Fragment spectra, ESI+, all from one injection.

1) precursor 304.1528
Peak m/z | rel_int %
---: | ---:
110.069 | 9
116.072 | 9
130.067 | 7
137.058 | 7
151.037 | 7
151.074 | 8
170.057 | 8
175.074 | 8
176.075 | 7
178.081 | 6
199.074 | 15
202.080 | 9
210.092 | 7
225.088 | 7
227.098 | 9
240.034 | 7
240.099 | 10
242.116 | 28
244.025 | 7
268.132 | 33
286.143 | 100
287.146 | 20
Best ion formula, uncertain: C17H22NO4+. Estimated probability 0.66. Elutes at 79 s.
Ranked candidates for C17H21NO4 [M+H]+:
Hydromorphinol, CN1CCC23c4c5ccc(O)c4OC2C(O)CCC3(O)C1C5, p=0.47
nor-6-Oxycodol, COc1ccc2c3c1OC1C(O)CCC4(O)C(C2)NCCC314, p=0.04
other, p=0.49
Assigned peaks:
m/z 116.072 C5H10NO2+ loss of C12H12O2
m/z 130.067 C9H8N+ loss of C8H14O4
m/z 137.058 C8H9O2+ loss of C9H13NO2
m/z 151.074 C9H11O2+ loss of C8H11NO2
m/z 175.074 C11H11O2+ loss of C6H11NO2
m/z 199.074 C13H11O2+ loss of C4H11NO2
m/z 210.092 C14H12NO+ loss of C3H10O3
m/z 225.088 C15H13O2+ loss of C2H9NO2
m/z 242.116 C15H16NO2+ loss of C2H6O2
m/z 268.132 C17H18NO2+ loss of 2 H2O
m/z 286.143 C17H20NO3+ loss of H2O

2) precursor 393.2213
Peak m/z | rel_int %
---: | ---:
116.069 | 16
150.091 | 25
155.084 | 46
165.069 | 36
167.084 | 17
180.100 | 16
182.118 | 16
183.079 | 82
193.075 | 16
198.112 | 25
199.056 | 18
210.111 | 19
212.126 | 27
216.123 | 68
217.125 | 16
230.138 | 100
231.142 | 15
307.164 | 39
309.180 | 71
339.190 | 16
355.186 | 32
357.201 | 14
Ion C17H33N2O8+, likely [M+H]+ of C17H32N2O8; structure open. Class: Carboxylic acids and derivatives. Estimated probability 0.89. Elutes at 77 s.
Assigned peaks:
m/z 116.069 C5H10NO2+
m/z 150.091 C9H12NO+
m/z 155.084 C12H11+
m/z 165.069 C13H9+
m/z 167.084 C13H11+
m/z 180.100 C10H14NO2+
m/z 182.118 C10H16NO2+
m/z 183.079 C13H11O+
m/z 193.075 C13H9N2+
m/z 198.112 C10H16NO3+ loss of C7H17NO5
m/z 199.056 C4H11N2O7+ loss of C13H22O
m/z 210.111 C11H16NO3+ loss of C6H17NO5
m/z 212.126 C11H18NO3+ loss of C6H15NO5
m/z 216.123 C10H18NO4+ loss of C7H15NO4
m/z 230.138 C11H20NO4+ loss of C6H13NO4
m/z 307.164 C16H23N2O4+ loss of CH10O4
m/z 309.180 C16H25N2O4+ loss of CH8O4
m/z 339.190 C17H27N2O5+ loss of 3 H2O
m/z 357.201 C17H29N2O6+ loss of 2 H2O

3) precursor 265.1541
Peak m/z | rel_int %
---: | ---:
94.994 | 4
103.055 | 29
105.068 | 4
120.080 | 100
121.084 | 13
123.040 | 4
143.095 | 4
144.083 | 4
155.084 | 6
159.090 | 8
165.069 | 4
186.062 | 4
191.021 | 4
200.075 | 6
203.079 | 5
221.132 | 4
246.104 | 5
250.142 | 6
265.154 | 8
Ion C14H21N2O3+, likely [M+H]+ of C14H20N2O3; structure open. Class: Carboxylic acids and derivatives. Estimated probability 0.80. Elutes at 95 s.
Assigned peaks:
m/z 103.055 C8H7+ loss of C6H14N2O3
m/z 105.068 C8H9+ loss of C6H12N2O3
m/z 120.080 C8H10N+ loss of C6H11NO3
m/z 155.084 C12H11+ loss of C2H10N2O3
m/z 159.090 C10H11N2+ loss of C4H10O3
m/z 165.069 C13H9+ loss of CH12N2O3
m/z 203.079 C11H11N2O2+ loss of C3H10O
m/z 265.154 C14H21N2O3+ (precursor)

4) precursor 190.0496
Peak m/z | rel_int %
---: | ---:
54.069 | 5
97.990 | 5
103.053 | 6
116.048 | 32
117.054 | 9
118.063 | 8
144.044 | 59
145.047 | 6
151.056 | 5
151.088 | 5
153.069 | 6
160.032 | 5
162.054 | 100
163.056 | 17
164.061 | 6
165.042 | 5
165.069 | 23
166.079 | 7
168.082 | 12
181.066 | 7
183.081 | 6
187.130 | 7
Ion C10H8NO3+, likely [M+H]+ of C10H7NO3; structure open. Estimated probability 0.87. Elutes at 82 s.
Assigned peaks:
m/z 103.053 C8H7+ loss of C2HNO3
m/z 116.048 C8H6N+ loss of C2H2O3
m/z 118.063 C8H8N+ loss of C2O3
m/z 144.044 C9H6NO+ loss of CH2O2
m/z 162.054 C9H8NO2+ loss of CO

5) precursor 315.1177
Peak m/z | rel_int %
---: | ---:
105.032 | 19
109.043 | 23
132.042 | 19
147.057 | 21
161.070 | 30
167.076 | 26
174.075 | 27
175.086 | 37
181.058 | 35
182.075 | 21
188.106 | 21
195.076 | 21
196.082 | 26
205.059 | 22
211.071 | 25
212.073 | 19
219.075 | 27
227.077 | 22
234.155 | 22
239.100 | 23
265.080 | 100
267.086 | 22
Best ion formula, uncertain: C13H19N2O7+. Estimated probability 0.59. Elutes at 82 s.
Ranked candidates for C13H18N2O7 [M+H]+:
CC(=O)OC(CO)COc1ccc(NCCO)c([N+](=O)[O-])c1 (in silico), p=0.12
other, p=0.88
Assigned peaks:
m/z 105.032 C7H5O+
m/z 147.057 C8H7N2O+ loss of C5H12O6
m/z 161.070 C9H9N2O+ loss of C4H10O6
m/z 174.075 C7H12NO4+ loss of C6H7NO3
m/z 175.086 C10H11N2O+ loss of C3H8O6
m/z 188.106 C12H14NO+ loss of CH5NO6
m/z 195.076 C9H11N2O3+ loss of C4H8O4
m/z 196.082 C6H14NO6+ loss of C7H5NO
m/z 205.059 C10H9N2O3+ loss of C3H10O4
m/z 211.071 C9H11N2O4+ loss of C4H8O3
m/z 219.075 C11H11N2O3+ loss of C2H8O4
m/z 265.080 C12H13N2O5+ loss of CH6O2

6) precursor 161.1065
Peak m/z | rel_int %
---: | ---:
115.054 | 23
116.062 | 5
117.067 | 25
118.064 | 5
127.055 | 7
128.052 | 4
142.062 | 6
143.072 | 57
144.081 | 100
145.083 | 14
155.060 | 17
[M+H]+ of C10H12N2, probably Tryptamine, NCCc1c[nH]c2ccccc12. Class: Indoles and derivatives. This scan alone may not settle the call. Estimated probability 0.78. Elutes at 77 s.
Ranked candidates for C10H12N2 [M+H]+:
Tryptamine, NCCc1c[nH]c2ccccc12, p=0.78
other, p=0.22
Assigned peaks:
m/z 115.054 C9H7+ loss of CH6N2
m/z 118.064 C8H8N+ loss of C2H5N
m/z 144.081 C10H10N+ loss of NH3

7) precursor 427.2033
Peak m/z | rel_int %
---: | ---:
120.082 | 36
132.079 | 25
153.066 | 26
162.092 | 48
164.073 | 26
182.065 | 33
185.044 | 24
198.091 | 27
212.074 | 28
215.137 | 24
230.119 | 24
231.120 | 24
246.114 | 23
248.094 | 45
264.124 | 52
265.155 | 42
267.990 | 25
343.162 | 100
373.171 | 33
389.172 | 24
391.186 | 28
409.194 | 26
Mass differences fit H2O to 409.194, 3 H2O to 373.171. Elutes at 93 s.

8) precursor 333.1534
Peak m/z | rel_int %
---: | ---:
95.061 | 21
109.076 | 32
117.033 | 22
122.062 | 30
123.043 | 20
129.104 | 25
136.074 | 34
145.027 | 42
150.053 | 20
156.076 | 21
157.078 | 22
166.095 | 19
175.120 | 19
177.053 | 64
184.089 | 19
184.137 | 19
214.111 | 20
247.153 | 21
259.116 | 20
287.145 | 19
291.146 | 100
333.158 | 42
[M+H]+ of C16H20N4O4; a weak lead is CC(N)C(=O)NC(Cc1c[nH]c2ccccc12)C(=O)NCC(=O)O or something close to it. This scan alone may not settle the call. Estimated probability 0.64. Elutes at 100 s.
Ranked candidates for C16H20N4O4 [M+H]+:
CC(N)C(=O)NC(Cc1c[nH]c2ccccc12)C(=O)NCC(=O)O, p=0.64
other, p=0.36
Assigned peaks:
m/z 95.061 C5H7N2+
m/z 109.076 C6H9N2+
m/z 117.033 C8H5O+
m/z 122.062 C7H8NO+
m/z 123.043 C7H7O2+
m/z 136.074 C8H10NO+ loss of C8H11N3O3
m/z 145.027 C9H5O2+ loss of C7H16N4O2
m/z 156.076 C6H10N3O2+ loss of C10H11NO2
m/z 175.120 C6H15N4O2+ loss of C10H6O2
m/z 247.153 C13H19N4O+ loss of C3H2O3
m/z 259.116 C13H15N4O2+ loss of C3H6O2
m/z 291.146 C14H19N4O3+ loss of C2H2O
m/z 333.158 C16H21N4O4+ (precursor)

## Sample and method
Organisms in the study include: Homo sapiens, Rattus norvegicus
Mass spectrometer: maXis
Preparation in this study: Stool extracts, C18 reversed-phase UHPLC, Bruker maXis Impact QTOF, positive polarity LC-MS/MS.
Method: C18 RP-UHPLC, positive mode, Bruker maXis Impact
Material: stool
Study: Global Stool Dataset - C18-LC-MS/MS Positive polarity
Tags: Stool
